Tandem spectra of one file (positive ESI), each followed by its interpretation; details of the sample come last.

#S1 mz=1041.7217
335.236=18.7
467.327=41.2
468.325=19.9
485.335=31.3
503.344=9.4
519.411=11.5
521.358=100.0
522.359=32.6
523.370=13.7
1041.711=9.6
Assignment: Ion formula probably C58H97N4O12+. Some main peaks are unassigned, so the spectrum may be mixed. RT = 1071 s

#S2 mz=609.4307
555.393=52.6 (C37H51N2O2+)
556.398=20.3
557.407=30.6
573.402=45.1 (C37H53N2O3+)
574.409=21.5
575.418=23.8
591.416=33.3 (C37H55N2O4+)
592.418=12.3
593.426=11.1
609.425=100.0 (C37H57N2O5+ (precursor))
Assignment: Ion formula probably C37H57N2O5+. Confidence 0.61. RT = 1073 s

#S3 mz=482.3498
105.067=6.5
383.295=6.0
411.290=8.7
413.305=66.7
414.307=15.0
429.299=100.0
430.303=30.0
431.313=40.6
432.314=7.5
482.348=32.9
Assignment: Likely formula C27H44O6 ([M+NH4]+, ion C27H48NO6+). RT = 1073 s

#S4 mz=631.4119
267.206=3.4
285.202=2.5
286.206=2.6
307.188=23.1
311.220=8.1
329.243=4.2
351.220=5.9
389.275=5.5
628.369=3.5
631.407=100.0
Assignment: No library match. Ranked ion formulas (unconfirmed): C39H55N2O5+ (83% of fragment height). RT = 1076 s

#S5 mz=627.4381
307.178=13.8 (C20H23N2O+)
389.264=15.0
573.399=100.0 (C37H53N2O3+)
574.402=40.9
591.413=86.1 (C37H55N2O4+)
592.409=21.8
609.424=94.7 (C37H57N2O5+)
610.427=30.1
611.411=15.0
627.437=81.8 (C37H59N2O6+ (precursor))
Assignment: Ion formula probably C37H59N2O6+. Confidence 0.81. RT = 1078 s

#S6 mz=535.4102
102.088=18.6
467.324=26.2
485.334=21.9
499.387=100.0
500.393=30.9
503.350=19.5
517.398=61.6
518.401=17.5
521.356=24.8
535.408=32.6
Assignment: Likely formula C31H54N2O5 ([M+H]+, ion C31H55N2O5+). RT = 1078 s

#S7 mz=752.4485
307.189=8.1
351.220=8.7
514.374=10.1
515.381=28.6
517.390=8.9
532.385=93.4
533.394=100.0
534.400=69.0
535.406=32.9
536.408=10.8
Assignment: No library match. Ranked ion formulas (unconfirmed): C40H67NO10P+ (100% of fragment height); C36H66NO15+ (100% of fragment height). RT = 1079 s

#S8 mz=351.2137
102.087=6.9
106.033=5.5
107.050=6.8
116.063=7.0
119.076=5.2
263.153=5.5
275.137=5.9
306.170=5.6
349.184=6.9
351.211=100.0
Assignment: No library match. No formula scored well. RT = 1079 s

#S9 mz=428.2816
91.046=24.1
105.069=28.5 (C8H9+)
107.083=27.0
119.080=27.4
271.161=25.2
335.240=65.8
353.247=100.0 (C24H33O2+)
355.265=49.1 (C24H35O2+)
409.306=23.2
410.268=24.2 (C26H36NO3+)
Assignment: Ion formula probably C26H38NO4+. Confidence 0.58. RT = 1082 s

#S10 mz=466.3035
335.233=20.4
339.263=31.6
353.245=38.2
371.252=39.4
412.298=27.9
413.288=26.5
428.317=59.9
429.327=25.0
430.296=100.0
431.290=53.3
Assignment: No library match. No formula scored well. RT = 1083 s

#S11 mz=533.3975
102.089=18.8
473.373=4.1 (C29H49N2O3+)
497.372=17.3 (C31H49N2O3+)
498.374=5.6
499.386=18.2
500.389=4.7
515.384=100.0 (C31H51N2O4+)
516.387=33.0
517.397=16.9
533.392=52.7 (C31H53N2O5+ (precursor))
Assignment: Likely formula C31H52N2O5 ([M+H]+, ion C31H53N2O5+). Class: Steroids and steroid derivatives. Confidence 0.89. RT = 1084 s.
Chance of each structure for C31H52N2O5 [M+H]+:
- CC(=O)NCCCCCNC(=O)CCC(C)C1CCC2C3C(=O)CC4CC(O)CCC4(C)C3CC(O)C12C (in silico) (19%)
- none of these (81%)

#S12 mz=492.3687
100.073=21.1 (C5H10NO+)
105.068=3.3
339.264=3.5
456.346=100.0 (C29H46NO3+)
457.348=31.8
458.352=4.8
472.334=5.8
474.358=27.0 (C29H48NO4+)
475.365=6.1
Assignment: Likely formula C29H49NO5 ([M+H]+, ion C29H50NO5+). Class: Steroids and steroid derivatives. Confidence 0.87. RT = 1085 s.
Chance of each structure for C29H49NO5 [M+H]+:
- CC(CCC(=O)NCCCCC(=O)O)C1CCC2C3CC(O)C4CC(O)CCC4(C)C3CCC12C (in silico) (6%)
- Val-UDCA, CC(C)C(NC(=O)CCC(C)C1CCC2C3C(O)CC4CC(O)CCC4(C)C3CCC12C)C(=O)O (4%)
- none of these (90%)

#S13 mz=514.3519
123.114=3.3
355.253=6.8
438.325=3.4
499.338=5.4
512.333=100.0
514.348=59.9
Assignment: The ion is C29H49NNaO5+. This ion alone may not settle the call. RT = 1087 s

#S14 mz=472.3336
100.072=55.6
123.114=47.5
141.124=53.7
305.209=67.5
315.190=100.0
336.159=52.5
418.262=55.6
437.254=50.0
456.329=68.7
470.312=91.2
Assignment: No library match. No formula scored well. RT = 1088 s

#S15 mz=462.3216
337.256=19.5
355.258=36.2 (C24H35O2+)
398.300=11.2
412.272=9.5
426.297=71.1 (C27H40NO3+)
427.299=16.2
428.311=16.4
430.296=17.9 (C26H40NO4+)
444.309=100.0 (C27H42NO4+)
445.324=15.5
Assignment: Likely formula C27H43NO5 ([M+H]+, ion C27H44NO5+). Confidence 0.83. RT = 1091 s

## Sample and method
Organism or sample type: Streptomyces
Acquired on: micrOTOF-Q II
Preparation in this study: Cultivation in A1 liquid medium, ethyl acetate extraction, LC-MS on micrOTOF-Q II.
Extract: ethyl acetate
Material: bacterial culture extract
Method: micrOTOF-Q II
Strain: BRB-033
Medium: A1 liquid medium
Project: Marine Bacteria from Sao / Brazil
